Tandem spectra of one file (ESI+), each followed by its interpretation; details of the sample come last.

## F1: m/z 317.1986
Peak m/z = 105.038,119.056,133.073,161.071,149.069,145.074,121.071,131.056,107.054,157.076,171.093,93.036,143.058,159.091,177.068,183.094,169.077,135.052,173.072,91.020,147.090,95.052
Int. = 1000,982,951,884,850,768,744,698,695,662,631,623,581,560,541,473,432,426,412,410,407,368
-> Fragments with one fitting formula: 157.076 C10H9N2+. Eluted at 252 s.

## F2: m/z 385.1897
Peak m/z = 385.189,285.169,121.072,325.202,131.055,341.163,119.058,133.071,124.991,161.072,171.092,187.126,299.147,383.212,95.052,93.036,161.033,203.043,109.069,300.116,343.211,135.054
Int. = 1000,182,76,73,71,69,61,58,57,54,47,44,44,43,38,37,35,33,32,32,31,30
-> Fragments with one fitting formula: 171.092 C11H11N2+. Eluted at 255 s.

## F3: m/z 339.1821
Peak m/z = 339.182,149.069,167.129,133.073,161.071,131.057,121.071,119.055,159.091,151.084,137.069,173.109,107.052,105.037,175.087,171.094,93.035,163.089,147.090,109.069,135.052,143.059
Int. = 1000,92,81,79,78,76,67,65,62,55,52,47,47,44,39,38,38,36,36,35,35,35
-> Ion formula probably C19H23N4O2+. This scan alone may not settle the call. Eluted at 256 s.

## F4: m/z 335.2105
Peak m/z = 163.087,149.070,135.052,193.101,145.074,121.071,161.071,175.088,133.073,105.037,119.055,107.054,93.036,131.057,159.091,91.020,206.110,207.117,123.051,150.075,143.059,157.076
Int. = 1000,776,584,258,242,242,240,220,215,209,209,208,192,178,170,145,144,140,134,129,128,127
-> Fragments with one fitting formula: 157.076 C10H9N2+. Eluted at 258 s.

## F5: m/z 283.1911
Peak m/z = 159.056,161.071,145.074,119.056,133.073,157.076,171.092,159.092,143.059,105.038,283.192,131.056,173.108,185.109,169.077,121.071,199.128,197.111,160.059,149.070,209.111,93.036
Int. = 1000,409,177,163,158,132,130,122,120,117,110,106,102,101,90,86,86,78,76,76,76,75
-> Fragments with one fitting formula: 171.092 C11H11N2+, 157.076 C10H9N2+. Eluted at 268 s.

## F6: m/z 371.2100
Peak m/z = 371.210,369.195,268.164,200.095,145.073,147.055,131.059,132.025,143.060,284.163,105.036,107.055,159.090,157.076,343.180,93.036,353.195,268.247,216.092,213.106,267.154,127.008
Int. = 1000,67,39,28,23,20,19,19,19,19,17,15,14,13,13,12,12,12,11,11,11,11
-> Fragments with one fitting formula: 157.076 C10H9N2+, 143.060 C9H7N2+. Eluted at 270 s.

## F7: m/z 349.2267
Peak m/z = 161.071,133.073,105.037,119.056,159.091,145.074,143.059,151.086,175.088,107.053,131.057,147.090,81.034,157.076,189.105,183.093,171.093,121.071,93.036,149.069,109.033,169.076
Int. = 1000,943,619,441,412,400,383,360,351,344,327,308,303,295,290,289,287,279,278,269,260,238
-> Fragments with one fitting formula: 157.076 C10H9N2+, 81.034 C5H5O+. Eluted at 271 s.

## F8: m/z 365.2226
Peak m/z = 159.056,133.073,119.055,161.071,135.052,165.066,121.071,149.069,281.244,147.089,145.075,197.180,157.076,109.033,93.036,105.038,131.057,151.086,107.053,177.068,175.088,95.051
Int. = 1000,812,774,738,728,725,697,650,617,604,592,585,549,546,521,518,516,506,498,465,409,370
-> Fragments with one fitting formula: 157.076 C10H9N2+. Eluted at 275 s.

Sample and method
Sample origin: Sarcophyton glaucum
Acquired on: maXis
Study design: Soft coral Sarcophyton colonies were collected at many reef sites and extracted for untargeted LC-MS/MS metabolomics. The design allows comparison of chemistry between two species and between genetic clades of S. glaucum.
Extract: dichloromethane-methanol (1:1)
Latitude and longitude as deposited: 7.21 N, 134.38 E
Material: soft coral tissue, dried
Method: C18 reverse phase, ESI positive, maXis
Genotype: clade D
Study: Sarcophyton coral samples from Palau
